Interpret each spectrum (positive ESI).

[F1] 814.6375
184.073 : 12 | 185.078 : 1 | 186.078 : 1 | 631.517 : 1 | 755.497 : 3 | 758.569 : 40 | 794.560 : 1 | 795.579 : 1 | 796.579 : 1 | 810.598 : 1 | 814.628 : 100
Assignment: Tentative composition C46H89NO8P+. Retention time: 6.6 min.
Peak assignments: m/z 814.628 C46H89NO8P+ (precursor); m/z 758.569 C42H81NO8P+; m/z 184.073 C5H15NO4P+

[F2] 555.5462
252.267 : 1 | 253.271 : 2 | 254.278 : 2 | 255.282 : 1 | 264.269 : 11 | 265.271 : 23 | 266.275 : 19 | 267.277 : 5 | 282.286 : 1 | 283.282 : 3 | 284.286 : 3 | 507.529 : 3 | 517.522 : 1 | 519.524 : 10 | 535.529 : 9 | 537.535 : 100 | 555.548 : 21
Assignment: Ranked ion formulas (unconfirmed): C34H71N2O3+ (score 0.91, explains 40%). The first would be C34H70N2O3 as [M+H]+. Assuming C34H71N2O3+: main product ions: 537.535 C34H69N2O2+, 519.524 C34H67N2O+, 264.269 C18H34N+. Precursor loses H2O to 537.535, 2 H2O to 519.524. Retention time: 7.2 min.

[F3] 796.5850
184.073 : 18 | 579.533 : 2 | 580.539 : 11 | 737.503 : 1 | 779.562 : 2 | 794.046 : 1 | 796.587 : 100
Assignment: Tentative composition C45H83NO8P+. Retention time: 6.6 min.
Peak assignments: m/z 796.587 C45H83NO8P+ (precursor); m/z 779.562 C45H80O8P+; m/z 579.533 C37H71O4+; m/z 184.073 C5H15NO4P+

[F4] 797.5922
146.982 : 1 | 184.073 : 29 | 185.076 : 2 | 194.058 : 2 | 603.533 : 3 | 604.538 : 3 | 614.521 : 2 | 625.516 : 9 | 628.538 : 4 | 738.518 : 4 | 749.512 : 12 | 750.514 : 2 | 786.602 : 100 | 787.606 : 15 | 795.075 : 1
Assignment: Tentative composition C45H83NO8P+. What was isolated is the M+1 isotope of that ion. Retention time: 7.0 min.

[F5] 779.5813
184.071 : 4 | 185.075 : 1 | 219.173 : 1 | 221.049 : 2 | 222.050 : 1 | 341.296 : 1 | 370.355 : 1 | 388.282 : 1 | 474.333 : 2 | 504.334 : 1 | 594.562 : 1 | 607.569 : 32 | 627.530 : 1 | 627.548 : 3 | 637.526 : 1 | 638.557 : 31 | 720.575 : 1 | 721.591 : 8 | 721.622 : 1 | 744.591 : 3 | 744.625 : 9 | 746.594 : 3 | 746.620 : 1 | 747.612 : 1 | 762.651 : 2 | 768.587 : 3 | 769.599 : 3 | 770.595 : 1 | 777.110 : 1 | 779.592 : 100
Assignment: Tentative composition C42H84O10P+. Another ion of the same compound would help confirm this. Retention time: 7.0 min.

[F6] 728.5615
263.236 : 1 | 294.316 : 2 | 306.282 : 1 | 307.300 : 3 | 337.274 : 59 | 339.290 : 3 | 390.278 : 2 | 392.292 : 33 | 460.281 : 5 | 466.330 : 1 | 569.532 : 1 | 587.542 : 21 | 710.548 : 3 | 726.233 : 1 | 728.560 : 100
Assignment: A weak lead: PE O-36:3, C41H78NO7P, [M+H]+. Retention time: 7.3 min.
Peak assignments: m/z 728.560 C41H79NO7P+ (precursor); m/z 710.548 C41H77NO6P+; m/z 587.542 C39H71O3+; m/z 460.281 C23H43NO6P+; m/z 339.290 C21H39O3+; m/z 337.274 C21H37O3+; m/z 307.300 C21H39O+

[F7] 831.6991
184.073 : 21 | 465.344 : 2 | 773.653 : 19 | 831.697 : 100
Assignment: A weak lead: SM 42:1;O3, C47H95N2O7P, [M+H]+. Retention time: 7.5 min.
Peak assignments: m/z 831.697 C47H96N2O7P+ (precursor); m/z 773.653 C44H90N2O6P+; m/z 465.344 C23H50N2O5P+; m/z 184.073 C5H15NO4P+

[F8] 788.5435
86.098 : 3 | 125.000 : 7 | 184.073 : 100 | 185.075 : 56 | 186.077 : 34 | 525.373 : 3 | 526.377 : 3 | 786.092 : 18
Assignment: Probably PS 36:2, C42H78NO10P, as [M+H]+. Retention time: 6.9 min.
Peak assignments: m/z 186.077 C8H12NO4+; m/z 184.073 C5H15NO4P+; m/z 125.000 C2H6O4P+

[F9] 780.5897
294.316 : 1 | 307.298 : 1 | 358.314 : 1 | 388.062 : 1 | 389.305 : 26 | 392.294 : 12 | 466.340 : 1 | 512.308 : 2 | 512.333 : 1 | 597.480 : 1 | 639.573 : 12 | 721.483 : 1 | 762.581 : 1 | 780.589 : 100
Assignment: A weak lead: PE O-40:5, C45H82NO7P, [M+H]+. Retention time: 7.7 min.
Peak assignments: m/z 780.589 C45H83NO7P+ (precursor); m/z 762.581 C45H81NO6P+; m/z 639.573 C43H75O3+; m/z 389.305 C25H41O3+

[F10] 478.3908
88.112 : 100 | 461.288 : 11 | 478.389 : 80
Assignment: Tentative composition C29H52NO4+. This scan alone may not settle the call. Retention time: 7.0 min.
Peak assignments: m/z 478.389 C29H52NO4+ (precursor); m/z 88.112 C5H14N+

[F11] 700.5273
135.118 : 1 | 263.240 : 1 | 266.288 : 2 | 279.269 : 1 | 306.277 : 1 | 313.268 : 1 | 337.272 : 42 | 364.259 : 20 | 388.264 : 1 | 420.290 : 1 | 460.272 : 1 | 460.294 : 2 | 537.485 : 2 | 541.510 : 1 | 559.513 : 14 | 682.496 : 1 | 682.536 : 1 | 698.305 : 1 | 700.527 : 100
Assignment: A weak lead: PE O-34:3, C39H74NO7P, [M+H]+. Retention time: 6.8 min.
Peak assignments: m/z 700.527 C39H75NO7P+ (precursor); m/z 537.485 C34H65O4+; m/z 364.259 C18H39NO4P+; m/z 337.272 C21H37O3+

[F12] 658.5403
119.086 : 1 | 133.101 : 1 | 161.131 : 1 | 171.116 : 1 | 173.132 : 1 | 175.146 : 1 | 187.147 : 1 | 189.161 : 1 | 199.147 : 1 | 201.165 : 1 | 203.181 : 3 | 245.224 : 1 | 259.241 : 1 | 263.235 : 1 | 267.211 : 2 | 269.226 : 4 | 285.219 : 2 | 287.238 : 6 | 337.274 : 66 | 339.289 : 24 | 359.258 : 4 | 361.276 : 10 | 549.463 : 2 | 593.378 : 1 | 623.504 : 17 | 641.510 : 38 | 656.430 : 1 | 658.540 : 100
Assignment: Tentative composition C41H72NO5+. Retention time: 7.3 min.
Peak assignments: m/z 658.540 C41H72NO5+ (precursor); m/z 641.510 C41H69O5+; m/z 623.504 C41H67O4+; m/z 361.276 C23H37O3+; m/z 359.258 C23H35O3+; m/z 339.289 C21H39O3+; m/z 337.274 C21H37O3+; m/z 287.238 C20H31O+; m/z 269.226 C20H29+

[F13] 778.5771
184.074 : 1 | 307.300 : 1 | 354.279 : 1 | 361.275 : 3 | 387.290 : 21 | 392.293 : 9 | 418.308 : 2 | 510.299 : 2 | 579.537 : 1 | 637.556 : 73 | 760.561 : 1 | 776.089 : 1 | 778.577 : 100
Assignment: A weak lead: PE O-40:6, C45H80NO7P, [M+H]+. Retention time: 7.3 min.
Peak assignments: m/z 778.577 C45H81NO7P+ (precursor); m/z 637.556 C43H73O3+; m/z 387.290 C25H39O3+

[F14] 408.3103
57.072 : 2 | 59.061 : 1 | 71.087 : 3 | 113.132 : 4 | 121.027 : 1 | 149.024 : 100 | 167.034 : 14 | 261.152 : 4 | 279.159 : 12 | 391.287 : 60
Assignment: C24H42NO4+; most likely C24H38O4 as [M+NH4]+. No structure assigned. Likely class: Benzene and substituted derivatives. Retention time: 7.9 min.
Ranked candidates for C24H38O4 [M+NH4]+: Bis(2-ethylhexyl) terephthalate, CCCCC(CC)COC(=O)c1ccc(C(=O)OCC(CC)CCCC)cc1 (30%); bis(2-ethylhexyl) benzene-1,3-dicarboxylate, CCCCC(CC)COC(=O)c1cccc(C(=O)OCC(CC)CCCC)c1 (9%); dioctyl benzene-1,4-dicarboxylate, CCCCCCCCOC(=O)c1ccc(C(=O)OCCCCCCCC)cc1 (6%); bis(6-methylheptyl) benzene-1,3-dicarboxylate, CC(C)CCCCCOC(=O)c1cccc(C(=O)OCCCCCC(C)C)c1 (4%); dioctyl benzene-1,3-dicarboxylate, CCCCCCCCOC(=O)c1cccc(C(=O)OCCCCCCCC)c1 (4%); something else (47%)
Peak assignments: m/z 391.287 C24H39O4+; m/z 279.159 C16H23O4+; m/z 167.034 C8H7O4+; m/z 149.024 C8H5O3+

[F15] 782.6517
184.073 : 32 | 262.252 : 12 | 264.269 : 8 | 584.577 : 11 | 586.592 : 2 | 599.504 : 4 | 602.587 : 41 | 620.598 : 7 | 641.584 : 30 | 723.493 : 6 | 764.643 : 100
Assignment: Precursor loses H2O to 764.643, C6H12O6 to 602.587. Retention time: 7.5 min.

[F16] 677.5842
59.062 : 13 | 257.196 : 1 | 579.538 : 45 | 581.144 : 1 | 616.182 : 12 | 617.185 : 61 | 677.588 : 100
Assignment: Tentative composition C41H77N2O5+. Another ion of the same compound would help confirm this. Retention time: 7.8 min.

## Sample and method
Organism or sample type: Mus musculus
Time: 16 weeks of age
Treatment: high-fat diet
Material: plasma
Strain: C57BL/6
Dataset: Metabolomics Workbench ST000676 - GNPS - Effect of high fat diet and streptozotocin treatment on neuropathy
MassIVE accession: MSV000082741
